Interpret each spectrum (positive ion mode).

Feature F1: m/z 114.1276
56.050 146 C3H6N+
58.066 999 C3H8N+
59.061 239
59.069 30
60.045 32
67.029 31
69.045 60
70.065 33
71.086 170 C5H11+
72.081 106 C4H10N+
73.076 456
74.060 63
74.097 34
83.061 34
90.001 42
91.001 34
100.006 32
114.128 392 C7H16N+ (precursor)
-> C7H16N+; most likely C7H15N as [M+H]+. No structure assigned. tR 6.9 min.
Chance of each structure for C7H15N [M+H]+: 0.06 N-ethenyl-3-methylbutan-1-amine, C=CNCCC(C)C; 0.05 1-(3-methylbutyl)aziridine, CC(C)CCN1CC1; 0.89 something else

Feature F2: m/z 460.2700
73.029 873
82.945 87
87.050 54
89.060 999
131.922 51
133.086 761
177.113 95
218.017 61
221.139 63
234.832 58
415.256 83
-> Low-mass fragments fit 89.060 C4H9O2+, 73.029 C3H5O2+. Tentative formulas, best first: C26H38NO6+, score 0.12. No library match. tR 6.9 min.

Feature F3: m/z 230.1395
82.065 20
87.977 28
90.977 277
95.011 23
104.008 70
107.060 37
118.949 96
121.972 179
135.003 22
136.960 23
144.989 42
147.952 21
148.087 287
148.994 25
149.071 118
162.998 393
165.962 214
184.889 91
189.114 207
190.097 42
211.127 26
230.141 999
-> Ion formula probably C12H16N5+. A better scan would help confirm this. tR 7.0 min.

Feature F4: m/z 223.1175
61.996 29
64.978 37
67.908 28
73.029 999 C3H5O2+
82.945 35
89.060 504 C4H9O2+
106.889 30
133.086 189
141.958 41
155.975 52
164.082 133
180.077 28
185.842 30
195.123 48 C8H19O5+
216.829 36
-> [M+H]+ of C9H18O6; best candidate, uncertain: 2-[2-[2-(2-hydroxyethoxy)ethoxy]ethoxy]ethyl formate, O=COCCOCCOCCOCCO. Class: Carboxylic acids and derivatives. tR 7.0 min.
Chance of each structure for C9H18O6 [M+H]+: 0.53 2-[2-[2-(2-hydroxyethoxy)ethoxy]ethoxy]ethyl formate, O=COCCOCCOCCOCCO; 0.47 something else

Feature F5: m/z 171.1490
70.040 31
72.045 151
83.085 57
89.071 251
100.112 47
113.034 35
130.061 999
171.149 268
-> C9H19N2O+; most likely C9H18N2O as [M+H]+. No structure assigned. Much of the strong signal is not assigned to this ion. tR 6.8 min.

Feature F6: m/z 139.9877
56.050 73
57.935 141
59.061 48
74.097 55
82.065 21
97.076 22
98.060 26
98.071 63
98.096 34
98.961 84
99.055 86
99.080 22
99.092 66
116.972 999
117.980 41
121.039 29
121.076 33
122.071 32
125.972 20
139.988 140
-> Probably not a sample metabolite as such: nickel adduct ion, NiC4H6N2+. tR 6.9 min.

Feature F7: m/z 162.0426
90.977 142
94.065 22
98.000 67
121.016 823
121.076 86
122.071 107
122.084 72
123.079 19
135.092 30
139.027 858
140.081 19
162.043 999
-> Formula: undetermined. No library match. tR 7.0 min.

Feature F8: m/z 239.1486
73.029 433 C3H5O2+
87.044 42 C4H7O2+
89.060 999 C4H9O2+
90.977 44
107.070 27
133.086 455
156.134 21
177.113 37
195.123 266 C8H19O5+
-> [M+H]+ of C10H22O6, probably pentaethylene glycol, OCCOCCOCCOCCOCCO. Class: Organooxygen compounds. tR 7.1 min.
Chance of each structure for C10H22O6 [M+H]+: 0.88 pentaethylene glycol, OCCOCCOCCOCCOCCO; 0.12 something else

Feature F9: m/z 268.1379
73.029 999 C3H5O2+
87.044 35
89.060 289 C4H9O2+
90.977 608
98.984 195
132.987 141
133.086 85
134.072 34
158.965 130
170.931 37
184.025 155
195.123 265 C8H19O5+
223.118 73 C9H19O6+
-> C10H22NO7+; most likely C10H18O7 as [M+NH4]+. No structure assigned. Class: Carboxylic acids and derivatives. A better scan would help confirm this. tR 7.0 min.
Chance of each structure for C10H18O7 [M+NH4]+: 0.36 2-[2-[2-(2-formyloxyethoxy)ethoxy]ethoxy]ethyl formate, O=COCCOCCOCCOCCOC=O; 0.05 O=CC(=O)OCCOCCOCCOCCO (in silico); 0.59 something else

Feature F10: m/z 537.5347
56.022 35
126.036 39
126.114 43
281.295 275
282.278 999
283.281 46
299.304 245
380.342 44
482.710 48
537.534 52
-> Ion formula C34H69N2O2+; adduct and structure open. A better scan would help confirm this. tR 7.0 min.

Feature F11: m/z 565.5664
281.294 302 C18H37N2+
282.278 999 C18H36NO+
283.282 88
299.305 239 C18H39N2O+
300.308 23
309.326 290 C20H41N2+
310.309 986 C20H40NO+
311.313 107
327.336 210 C20H43N2O+
328.339 22
565.566 91 C36H73N2O2+ (precursor)
-> [M+H]+ of C36H72N2O2; probably N-[2-(hexadecanoylamino)ethyl]octadecanamide, CCCCCCCCCCCCCCCCCC(=O)NCCNC(=O)CCCCCCCCCCCCCCC or a near isomer. Class: Fatty Acyls. tR 6.9 min.
Chance of each structure for C36H72N2O2 [M+H]+: 0.73 N-[2-(hexadecanoylamino)ethyl]octadecanamide, CCCCCCCCCCCCCCCCCC(=O)NCCNC(=O)CCCCCCCCCCCCCCC; 0.27 something else

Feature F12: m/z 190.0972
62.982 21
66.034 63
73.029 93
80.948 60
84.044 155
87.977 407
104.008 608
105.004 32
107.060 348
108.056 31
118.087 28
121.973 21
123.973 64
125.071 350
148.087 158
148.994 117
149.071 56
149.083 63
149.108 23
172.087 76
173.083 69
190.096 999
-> Ion formula probably C10H12N3O+. tR 7.1 min.

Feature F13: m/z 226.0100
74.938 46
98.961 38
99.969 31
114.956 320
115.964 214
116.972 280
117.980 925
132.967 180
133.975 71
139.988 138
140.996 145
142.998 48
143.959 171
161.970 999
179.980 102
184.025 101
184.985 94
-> Reads as inorganic or metal-containing ion. tR 6.8 min.

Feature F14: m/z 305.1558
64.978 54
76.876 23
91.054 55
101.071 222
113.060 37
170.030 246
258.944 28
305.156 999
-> Ion formula probably C12H26NaO7+. This ion alone may not settle the call. tR 7.0 min.

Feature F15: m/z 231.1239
83.060 28 C4H7N2+
87.977 22
90.977 128
104.008 31
107.060 83 C6H7N2+
121.973 62
123.972 30
125.071 34 C6H9N2O+
147.014 18
148.087 223 C8H10N3+
148.993 32
149.071 151 C8H9N2O+
149.081 27
150.066 112 C7H8N3O+
162.998 253
165.962 61
167.962 28
184.889 21
189.113 149 C10H13N4+
190.096 155 C10H12N3O+
214.097 18 C12H12N3O+
231.123 999 C12H15N4O+ (precursor)
-> Ion formula C12H15N4O+; adduct and structure open. A better scan would help confirm this. tR 6.9 min.

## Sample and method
Instrument: Q Exactive
Method: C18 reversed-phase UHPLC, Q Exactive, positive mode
Run type: blank
Data set: EMP 500 Metabolomics
Accession: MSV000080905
